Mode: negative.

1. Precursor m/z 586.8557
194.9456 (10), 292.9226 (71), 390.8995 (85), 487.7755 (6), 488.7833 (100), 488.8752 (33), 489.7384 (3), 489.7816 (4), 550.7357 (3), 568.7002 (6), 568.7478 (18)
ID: Reads as inorganic or metal-containing ion. CE 35.

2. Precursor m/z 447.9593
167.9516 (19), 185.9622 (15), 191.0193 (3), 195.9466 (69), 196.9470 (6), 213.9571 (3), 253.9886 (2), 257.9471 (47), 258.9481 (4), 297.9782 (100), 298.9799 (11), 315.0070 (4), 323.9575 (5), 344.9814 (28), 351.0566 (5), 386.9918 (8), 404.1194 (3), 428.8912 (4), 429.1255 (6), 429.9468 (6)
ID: Reads as inorganic or metal-containing ion. CE 35.

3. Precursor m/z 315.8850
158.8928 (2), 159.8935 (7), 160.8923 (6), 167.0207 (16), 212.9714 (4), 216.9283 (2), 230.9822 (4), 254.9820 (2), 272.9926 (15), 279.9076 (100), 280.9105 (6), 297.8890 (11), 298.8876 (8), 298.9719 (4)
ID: Reads as inorganic or metal-containing ion. CE 35.

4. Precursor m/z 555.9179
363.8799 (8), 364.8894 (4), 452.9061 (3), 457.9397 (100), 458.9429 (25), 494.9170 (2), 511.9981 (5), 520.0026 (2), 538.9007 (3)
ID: Reads as inorganic or metal-containing ion. CE 35.

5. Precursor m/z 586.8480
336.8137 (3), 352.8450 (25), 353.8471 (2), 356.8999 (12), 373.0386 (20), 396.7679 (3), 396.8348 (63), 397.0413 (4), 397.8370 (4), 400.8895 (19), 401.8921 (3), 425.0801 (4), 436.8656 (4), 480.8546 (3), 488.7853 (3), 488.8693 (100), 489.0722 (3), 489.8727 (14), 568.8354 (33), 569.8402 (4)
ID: Reads as inorganic or metal-containing ion. CE 35.

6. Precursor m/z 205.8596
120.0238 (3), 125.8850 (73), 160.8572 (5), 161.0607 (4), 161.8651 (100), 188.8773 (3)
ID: Reads as inorganic or metal-containing ion. CE 35.

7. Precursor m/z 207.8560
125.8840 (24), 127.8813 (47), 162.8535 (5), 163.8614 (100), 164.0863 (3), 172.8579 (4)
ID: Reads as inorganic or metal-containing ion. CE 35.

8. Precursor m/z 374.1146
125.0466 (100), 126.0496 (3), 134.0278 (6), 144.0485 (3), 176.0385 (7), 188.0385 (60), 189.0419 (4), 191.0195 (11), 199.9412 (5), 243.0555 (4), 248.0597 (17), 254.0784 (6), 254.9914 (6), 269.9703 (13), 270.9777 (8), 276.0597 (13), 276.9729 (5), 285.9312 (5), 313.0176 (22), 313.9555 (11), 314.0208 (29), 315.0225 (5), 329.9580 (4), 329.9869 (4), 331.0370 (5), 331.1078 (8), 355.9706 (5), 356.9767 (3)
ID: C13H20N5O6S-; most likely C13H21N5O6S as [M-H]-. No structure assigned. CE 35.
Peak formulas, by exact mass: 331.1078 C12H19N4O5S- | 254.0784 C10H12N3O5- | 248.0597 C9H14NO5S- | 243.0555 C8H11N4O3S- | 188.0385 C7H10NO3S- | 176.0385 C6H10NO3S- | 134.0278 C4H8NO2S- | 125.0466 C4H5N4O-
Possible structures for C13H21N5O6S [M-H]- (probability): NC(=O)c1ncn(C2OC(CSCCC(N)C(=O)O)C(O)C2O)c1N, p=38% | none of these, p=62%

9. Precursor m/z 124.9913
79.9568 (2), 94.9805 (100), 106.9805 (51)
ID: [M-H]- of C2H6O4S; a weak lead is Isethionic acid, O=S(=O)(O)CCO or something close to it. CE 35.
Peak formulas, by exact mass: 106.9805 C2H3O3S- | 94.9805 CH3O3S-
Possible structures for C2H6O4S [M-H]- (probability): Isethionic acid, O=S(=O)(O)CCO, p=32% | none of these, p=68%

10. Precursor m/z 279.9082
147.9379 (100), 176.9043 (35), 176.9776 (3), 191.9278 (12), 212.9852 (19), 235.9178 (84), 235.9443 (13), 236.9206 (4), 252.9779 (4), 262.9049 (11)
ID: Reads as inorganic or metal-containing ion. CE 35.

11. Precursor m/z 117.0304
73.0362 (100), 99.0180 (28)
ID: C3H5N2O3-; most likely C3H6N2O3 as [M-H]-. No structure assigned. Much of the strong signal is not assigned to this ion. CE 35.

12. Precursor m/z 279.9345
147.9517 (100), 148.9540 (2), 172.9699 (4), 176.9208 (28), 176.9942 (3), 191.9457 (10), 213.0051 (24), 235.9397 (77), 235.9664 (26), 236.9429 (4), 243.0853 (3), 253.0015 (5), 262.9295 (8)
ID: Reads as inorganic or metal-containing ion. CE 35.

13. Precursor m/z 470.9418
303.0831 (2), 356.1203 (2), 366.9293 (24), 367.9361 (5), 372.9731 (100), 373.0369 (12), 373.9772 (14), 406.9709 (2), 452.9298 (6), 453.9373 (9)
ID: Reads as inorganic or metal-containing ion. CE 35.

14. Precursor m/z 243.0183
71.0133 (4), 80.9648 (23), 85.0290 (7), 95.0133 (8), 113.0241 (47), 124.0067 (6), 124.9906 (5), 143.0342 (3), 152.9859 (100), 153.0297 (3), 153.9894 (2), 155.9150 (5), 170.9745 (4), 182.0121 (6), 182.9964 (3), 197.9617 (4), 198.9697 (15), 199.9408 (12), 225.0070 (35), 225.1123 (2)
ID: C6H11O8S-; most likely C6H12O8S as [M-H]-. No structure assigned. CE 35.
Peak formulas, by exact mass: 225.0070 C6H9O7S- | 152.9859 C3H5O5S- | 124.9906 C2H5O4S- | 113.0241 C5H5O3- | 95.0133 C5H3O2- | 85.0290 C4H5O2- | 80.9648 HO3S-
Possible structures for C6H12O8S [M-H]- (probability): 6-deoxy-6-sulfo-fructofuranose, O=S(=O)(O)CC1OC(O)(CO)C(O)C1O, p=8% | O=S(=O)(O)C1C(O)C(O)OC(CO)C1O (in silico), p=3% | none of these, p=89%

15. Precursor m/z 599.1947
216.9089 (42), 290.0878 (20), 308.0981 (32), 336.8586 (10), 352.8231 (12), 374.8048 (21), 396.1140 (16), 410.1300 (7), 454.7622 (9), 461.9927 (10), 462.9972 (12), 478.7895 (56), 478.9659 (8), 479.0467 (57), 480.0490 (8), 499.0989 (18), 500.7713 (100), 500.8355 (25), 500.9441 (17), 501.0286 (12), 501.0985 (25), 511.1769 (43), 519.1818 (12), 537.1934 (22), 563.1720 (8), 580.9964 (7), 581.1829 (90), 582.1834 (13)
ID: Ion formula probably C22H35N2O17-. Much of the strong signal is not assigned to this ion. CE 35.

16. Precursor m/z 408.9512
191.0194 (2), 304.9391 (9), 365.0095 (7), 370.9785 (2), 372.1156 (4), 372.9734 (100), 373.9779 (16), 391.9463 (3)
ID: Reads as inorganic or metal-containing ion. CE 35.

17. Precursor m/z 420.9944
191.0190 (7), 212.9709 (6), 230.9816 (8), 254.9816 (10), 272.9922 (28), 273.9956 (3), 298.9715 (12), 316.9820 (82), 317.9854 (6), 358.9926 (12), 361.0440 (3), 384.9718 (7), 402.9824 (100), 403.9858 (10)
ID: Reads as inorganic or metal-containing ion. CE 35.

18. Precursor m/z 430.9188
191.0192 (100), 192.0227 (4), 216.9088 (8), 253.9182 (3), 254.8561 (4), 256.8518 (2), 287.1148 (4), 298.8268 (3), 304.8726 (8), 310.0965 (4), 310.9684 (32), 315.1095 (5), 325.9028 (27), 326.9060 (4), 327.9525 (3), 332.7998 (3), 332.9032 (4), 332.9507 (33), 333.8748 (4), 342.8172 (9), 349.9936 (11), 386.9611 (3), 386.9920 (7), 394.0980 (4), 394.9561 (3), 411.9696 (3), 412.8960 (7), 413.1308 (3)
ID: Reads as inorganic or metal-containing ion. CE 35.

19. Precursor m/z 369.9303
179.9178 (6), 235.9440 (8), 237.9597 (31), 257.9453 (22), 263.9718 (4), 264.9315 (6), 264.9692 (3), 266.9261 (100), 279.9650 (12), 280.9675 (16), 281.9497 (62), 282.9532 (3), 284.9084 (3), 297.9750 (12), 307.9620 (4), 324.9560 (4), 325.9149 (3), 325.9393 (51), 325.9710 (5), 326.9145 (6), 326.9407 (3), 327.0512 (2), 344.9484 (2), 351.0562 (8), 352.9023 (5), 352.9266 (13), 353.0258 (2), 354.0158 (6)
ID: Reads as inorganic or metal-containing ion. CE 35.
